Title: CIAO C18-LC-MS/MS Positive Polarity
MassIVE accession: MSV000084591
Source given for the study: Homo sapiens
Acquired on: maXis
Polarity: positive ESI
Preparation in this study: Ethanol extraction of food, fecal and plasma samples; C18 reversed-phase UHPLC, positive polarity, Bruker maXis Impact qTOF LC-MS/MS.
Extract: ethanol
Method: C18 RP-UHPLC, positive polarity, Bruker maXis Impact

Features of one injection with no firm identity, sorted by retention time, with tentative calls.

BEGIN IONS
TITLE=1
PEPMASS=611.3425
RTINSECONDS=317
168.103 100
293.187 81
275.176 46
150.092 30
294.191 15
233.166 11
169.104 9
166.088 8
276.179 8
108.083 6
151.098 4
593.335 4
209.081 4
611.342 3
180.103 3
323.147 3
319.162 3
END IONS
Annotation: C33H47N4O7+; most likely C33H46N4O7 as [M+H]+. No structure assigned. Class: Tetrapyrroles and derivatives. Confidence 0.83.
Fragment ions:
- m/z 150.092 C9H12NO+
- m/z 166.088 C9H12NO2+
- m/z 168.103 C9H14NO2+
- m/z 233.166 C14H21N2O+
- m/z 275.176 C16H23N2O2+
- m/z 293.187 C16H25N2O3+

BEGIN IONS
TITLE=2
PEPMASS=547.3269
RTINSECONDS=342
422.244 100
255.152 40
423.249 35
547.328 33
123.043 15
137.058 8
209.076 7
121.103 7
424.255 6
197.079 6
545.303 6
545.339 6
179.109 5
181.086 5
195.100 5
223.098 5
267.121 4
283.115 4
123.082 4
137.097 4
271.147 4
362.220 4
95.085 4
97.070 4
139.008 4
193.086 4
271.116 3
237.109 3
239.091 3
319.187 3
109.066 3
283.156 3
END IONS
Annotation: Ion formula probably C32H43N4O4+. Class: Tetrapyrroles and derivatives. A better scan would help confirm this. Confidence 0.68.
Fragment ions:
- m/z 137.097 C9H13O+
- m/z 179.109 C11H15O2+
- m/z 223.098 C12H15O4+
- m/z 255.152 C16H19N2O+
- m/z 271.147 C16H19N2O2+
- m/z 422.244 C25H32N3O3+ loss of C7H11NO
- m/z 547.328 precursor

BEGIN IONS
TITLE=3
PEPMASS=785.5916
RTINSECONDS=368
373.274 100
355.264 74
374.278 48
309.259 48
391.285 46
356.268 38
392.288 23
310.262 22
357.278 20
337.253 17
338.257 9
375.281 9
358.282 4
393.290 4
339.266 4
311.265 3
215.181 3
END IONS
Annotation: Ion formula probably C48H81O8+. Confidence 0.58.
Fragment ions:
- m/z 309.259 C23H33+
- m/z 337.253 C24H33O+
- m/z 355.264 C24H35O2+
- m/z 373.274 C24H37O3+

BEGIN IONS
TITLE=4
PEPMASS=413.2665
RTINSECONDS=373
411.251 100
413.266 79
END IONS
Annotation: Ion formula probably C24H38NaO4+. A better scan would help confirm this.

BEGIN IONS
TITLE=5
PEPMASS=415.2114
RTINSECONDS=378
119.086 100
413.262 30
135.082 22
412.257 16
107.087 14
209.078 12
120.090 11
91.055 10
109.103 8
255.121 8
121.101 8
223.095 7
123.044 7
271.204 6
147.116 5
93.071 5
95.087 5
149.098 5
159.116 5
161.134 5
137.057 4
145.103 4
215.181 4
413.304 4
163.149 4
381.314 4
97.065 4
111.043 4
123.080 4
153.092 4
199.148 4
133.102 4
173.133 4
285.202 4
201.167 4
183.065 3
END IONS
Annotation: Ion formula probably C24H31O6+. Confidence 0.80.
Fragment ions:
- m/z 91.055 C7H7+
- m/z 93.071 C7H9+
- m/z 95.087 C7H11+
- m/z 97.065 C6H9O+
- m/z 107.087 C8H11+
- m/z 119.086 C9H11+
- m/z 135.082 C9H11O+
- m/z 145.103 C11H13+
- m/z 149.098 C10H13O+
- m/z 161.134 C12H17+
- m/z 163.149 C12H19+
- m/z 215.181 C16H23+

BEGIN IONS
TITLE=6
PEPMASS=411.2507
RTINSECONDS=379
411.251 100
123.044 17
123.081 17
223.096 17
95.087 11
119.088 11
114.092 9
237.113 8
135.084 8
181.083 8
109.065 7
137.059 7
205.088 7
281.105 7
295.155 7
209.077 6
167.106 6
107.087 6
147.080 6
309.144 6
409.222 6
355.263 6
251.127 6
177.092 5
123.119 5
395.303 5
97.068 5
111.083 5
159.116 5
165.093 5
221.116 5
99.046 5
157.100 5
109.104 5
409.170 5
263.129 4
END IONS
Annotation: Ion formula probably C24H36NaO4+. A better scan would help confirm this. Confidence 0.80.
Fragment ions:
- m/z 95.087 C7H11+
- m/z 109.065 C7H9O+
- m/z 165.093 C10H13O2+
- m/z 167.106 C8H16NaO2+
- m/z 177.092 C11H13O2+
- m/z 205.088 C12H13O3+
- m/z 221.116 C11H18NaO3+ loss of C13H18O
- m/z 223.096 C10H16NaO4+ loss of C14H20
- m/z 251.127 C12H20NaO4+ loss of C12H16
- m/z 263.129 C15H19O4+ loss of C9H17Na
- m/z 355.263 C22H36NaO2+ loss of C2O2
- m/z 411.251 precursor

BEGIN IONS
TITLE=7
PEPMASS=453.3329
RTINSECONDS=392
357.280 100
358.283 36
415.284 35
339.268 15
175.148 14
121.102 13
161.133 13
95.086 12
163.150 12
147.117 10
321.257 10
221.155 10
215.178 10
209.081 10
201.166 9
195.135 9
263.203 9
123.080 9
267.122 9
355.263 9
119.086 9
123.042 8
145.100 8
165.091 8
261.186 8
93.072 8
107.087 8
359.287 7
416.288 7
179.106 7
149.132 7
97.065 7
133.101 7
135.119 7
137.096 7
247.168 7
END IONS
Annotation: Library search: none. Formula: undetermined. Small ions: 163.150 C12H19+, 161.133 C12H17+, 147.117 C11H15+, 119.086 C9H11+, 107.087 C8H11+, 97.065 C6H9O+, 95.086 C7H11+.

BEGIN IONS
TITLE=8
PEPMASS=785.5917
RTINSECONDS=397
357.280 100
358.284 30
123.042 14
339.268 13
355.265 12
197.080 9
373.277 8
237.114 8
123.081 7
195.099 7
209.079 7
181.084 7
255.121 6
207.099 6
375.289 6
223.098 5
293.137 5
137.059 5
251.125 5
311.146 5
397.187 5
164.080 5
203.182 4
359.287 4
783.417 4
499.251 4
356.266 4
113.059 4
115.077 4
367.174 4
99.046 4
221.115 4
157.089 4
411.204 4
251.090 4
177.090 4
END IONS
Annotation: Ion formula probably C48H81O8+. Confidence 0.80.
Fragment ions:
- m/z 203.182 C15H23+
- m/z 223.098 C12H15O4+
- m/z 311.146 C23H19O+
- m/z 355.265 C24H35O2+
- m/z 357.280 C24H37O2+
- m/z 373.277 C24H37O3+
- m/z 397.187 C20H29O8+

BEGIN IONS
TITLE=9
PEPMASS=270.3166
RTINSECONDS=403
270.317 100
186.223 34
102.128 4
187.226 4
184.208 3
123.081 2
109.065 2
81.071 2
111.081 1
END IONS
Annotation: Composition C18H40N+; not identified further. A better scan would help confirm this. Confidence 0.97.
Fragment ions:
- m/z 102.128 C6H16N+ loss of C12H24
- m/z 184.208 C12H26N+ loss of C6H14
- m/z 186.223 C12H28N+ loss of C6H12
- m/z 270.317 precursor

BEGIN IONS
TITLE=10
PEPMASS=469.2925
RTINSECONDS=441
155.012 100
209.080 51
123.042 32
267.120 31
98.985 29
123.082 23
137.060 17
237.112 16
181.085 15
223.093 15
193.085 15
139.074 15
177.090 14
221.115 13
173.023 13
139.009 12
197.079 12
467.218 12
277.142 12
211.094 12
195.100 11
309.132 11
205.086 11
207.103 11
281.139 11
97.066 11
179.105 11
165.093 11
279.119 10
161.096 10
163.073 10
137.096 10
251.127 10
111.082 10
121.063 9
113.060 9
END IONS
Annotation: Ion formula probably C22H46O8P+. A better scan would help confirm this.

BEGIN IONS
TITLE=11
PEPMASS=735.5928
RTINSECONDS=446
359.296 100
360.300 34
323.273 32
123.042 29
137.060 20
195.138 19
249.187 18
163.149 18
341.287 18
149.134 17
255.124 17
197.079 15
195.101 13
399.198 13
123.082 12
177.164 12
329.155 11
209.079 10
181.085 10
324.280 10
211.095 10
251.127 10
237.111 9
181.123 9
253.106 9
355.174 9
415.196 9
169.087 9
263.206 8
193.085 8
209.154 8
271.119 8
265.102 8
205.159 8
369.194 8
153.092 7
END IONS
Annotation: Ion formula probably C48H79O5+. Confidence 0.58.
Fragment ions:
- m/z 149.134 C11H17+
- m/z 153.092 C9H13O2+
- m/z 163.149 C12H19+
- m/z 169.087 C9H13O3+
- m/z 177.164 C13H21+
- m/z 181.123 C11H17O2+
- m/z 205.159 C14H21O+
- m/z 249.187 C16H25O2+
- m/z 265.102 C21H13+
- m/z 329.155 C23H21O2+
- m/z 341.287 C24H37O+
- m/z 359.296 C24H39O2+
Chance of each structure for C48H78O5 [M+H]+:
- 0.41 CC(CCC(=O)OC1CCC2(C)C(CCC3C2CCC2(C)C(C(C)CCC(=O)O)CCC32)C1)C1CCC2C3CCC4CC(O)CCC4(C)C3CCC12C
- 0.59 not listed

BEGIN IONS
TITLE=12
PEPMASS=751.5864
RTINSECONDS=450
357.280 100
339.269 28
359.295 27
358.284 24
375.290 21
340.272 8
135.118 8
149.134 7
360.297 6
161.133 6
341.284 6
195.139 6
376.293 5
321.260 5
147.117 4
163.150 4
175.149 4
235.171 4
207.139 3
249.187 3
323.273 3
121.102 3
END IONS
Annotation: Tentatively CC(CCC(=O)O)C1CCC2C3CCC4CC(OC(=O)CCC(C)C5CCC6C7CCC8CC(O)CCC8(C)C7CC(O)C56C)CCC4(C)C3CCC12C or a related isomer (C48H78O6, [M+H]+). Class: Steroids and steroid derivatives. Confidence 0.51.
Fragment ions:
- m/z 135.118 C10H15+
- m/z 147.117 C11H15+
- m/z 149.134 C11H17+
- m/z 161.133 C12H17+
- m/z 163.150 C12H19+
- m/z 175.149 C13H19+
- m/z 195.139 C12H19O2+
- m/z 321.260 C24H33+
- m/z 339.269 C24H35O+
- m/z 357.280 C24H37O2+
- m/z 375.290 C24H39O3+
Chance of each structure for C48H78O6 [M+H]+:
- 0.12 CC(CCC(=O)O)C1CCC2C3CCC4CC(OC(=O)CCC(C)C5CCC6C7CC(O)C8CC(O)CCC8(C)C7CCC56C)CCC4(C)C3CCC12C
- 0.09 CC(CCC(=O)OC1CCC2(C)C(CCC3C2CC(O)C2(C)C(C(C)CCC(=O)O)CCC32)C1)C1CCC2C3CCC4CC(O)CCC4(C)C3CCC12C
- 0.08 CC(CCC(=O)O)C1CCC2C3CCC4CC(OC(=O)CCC(C)C5CCC6C7CCC8CC(O)CCC8(C)C7CC(O)C56C)CCC4(C)C3CCC12C
- 0.06 CC(CCC(=O)OC1CCC2(C)C(C1)CC(O)C1C2CCC2(C)C(C(C)CCC(=O)O)CCC12)C1CCC2C3CCC4CC(O)CCC4(C)C3CCC12C (in silico)
- 0.05 CC(CCC(=O)O)C1CCC2C3CCC4CC(OC(=O)CCC(C)C5CCC6C7C(O)CC8CC(O)CCC8(C)C7CCC56C)CCC4(C)C3CCC12C
- 0.60 not listed

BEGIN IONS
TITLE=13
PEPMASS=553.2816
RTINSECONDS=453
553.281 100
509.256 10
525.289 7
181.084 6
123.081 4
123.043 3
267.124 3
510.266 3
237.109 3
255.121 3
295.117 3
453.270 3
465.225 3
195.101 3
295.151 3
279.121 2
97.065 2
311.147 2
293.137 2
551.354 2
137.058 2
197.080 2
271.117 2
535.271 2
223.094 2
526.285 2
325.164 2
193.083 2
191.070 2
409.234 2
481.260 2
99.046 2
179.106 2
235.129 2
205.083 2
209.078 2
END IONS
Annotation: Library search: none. Formula: undetermined. Neutral losses: CO to 525.289.

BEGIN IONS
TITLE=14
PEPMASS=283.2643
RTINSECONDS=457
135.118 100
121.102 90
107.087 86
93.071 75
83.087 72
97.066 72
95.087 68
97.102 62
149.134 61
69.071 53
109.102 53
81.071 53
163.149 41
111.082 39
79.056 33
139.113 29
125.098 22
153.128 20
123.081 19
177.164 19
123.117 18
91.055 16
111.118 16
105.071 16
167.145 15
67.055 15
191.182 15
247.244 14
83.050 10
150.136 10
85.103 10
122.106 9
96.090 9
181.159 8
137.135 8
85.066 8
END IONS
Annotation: C18H35O2+; most likely C18H34O2 as [M+H]+. No structure assigned. Class: Fatty Acyls. Confidence 0.86.
Fragment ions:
- m/z 67.055 C5H7+
- m/z 79.056 C6H7+
- m/z 81.071 C6H9+
- m/z 83.050 C5H7O+
- m/z 83.087 C6H11+
- m/z 85.066 C5H9O+ loss of C13H26O
- m/z 85.103 C6H13+ loss of C12H22O2
- m/z 91.055 C7H7+ loss of C11H28O2
- m/z 93.071 C7H9+ loss of C11H26O2
- m/z 95.087 C7H11+ loss of C11H24O2
- m/z 97.066 C6H9O+ loss of C12H26O
- m/z 97.102 C7H13+ loss of C11H22O2
- m/z 105.071 C8H9+ loss of C10H26O2
- m/z 107.087 C8H11+ loss of C10H24O2
- m/z 109.102 C8H13+ loss of C10H22O2
- m/z 111.082 C7H11O+ loss of C11H24O
- m/z 111.118 C8H15+ loss of C10H20O2
- m/z 125.098 C8H13O+ loss of C10H22O
- m/z 135.118 C10H15+ loss of C8H20O2
- m/z 139.113 C9H15O+ loss of C9H20O
- m/z 149.134 C11H17+ loss of C7H18O2
- m/z 153.128 C10H17O+ loss of C8H18O
- m/z 167.145 C11H19O+ loss of C7H16O
- m/z 181.159 C12H21O+ loss of C6H14O
- m/z 247.244 C18H31+ loss of 2 H2O

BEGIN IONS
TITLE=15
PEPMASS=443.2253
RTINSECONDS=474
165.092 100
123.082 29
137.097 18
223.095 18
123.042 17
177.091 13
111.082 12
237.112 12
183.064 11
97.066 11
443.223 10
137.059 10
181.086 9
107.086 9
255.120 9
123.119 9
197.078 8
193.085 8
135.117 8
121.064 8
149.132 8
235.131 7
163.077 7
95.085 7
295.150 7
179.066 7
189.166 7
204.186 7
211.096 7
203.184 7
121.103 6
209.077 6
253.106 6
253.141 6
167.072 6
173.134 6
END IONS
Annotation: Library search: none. Formula: undetermined. Small ions: 173.134 C13H17+, 167.072 C9H11O3+, 137.097 C9H13O+, 135.117 C10H15+, 111.082 C7H11O+, 107.086 C8H11+.

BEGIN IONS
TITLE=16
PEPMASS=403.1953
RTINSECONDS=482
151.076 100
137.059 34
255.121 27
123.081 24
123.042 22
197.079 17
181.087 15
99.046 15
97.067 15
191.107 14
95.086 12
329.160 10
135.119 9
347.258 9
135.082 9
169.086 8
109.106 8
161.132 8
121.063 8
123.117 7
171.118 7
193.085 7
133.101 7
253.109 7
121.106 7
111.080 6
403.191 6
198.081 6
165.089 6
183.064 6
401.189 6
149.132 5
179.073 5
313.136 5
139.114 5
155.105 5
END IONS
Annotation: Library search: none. Formula: undetermined. Small ions: 171.118 C13H15+, 135.082 C9H11O+, 133.101 C10H13+, 95.086 C7H11+.
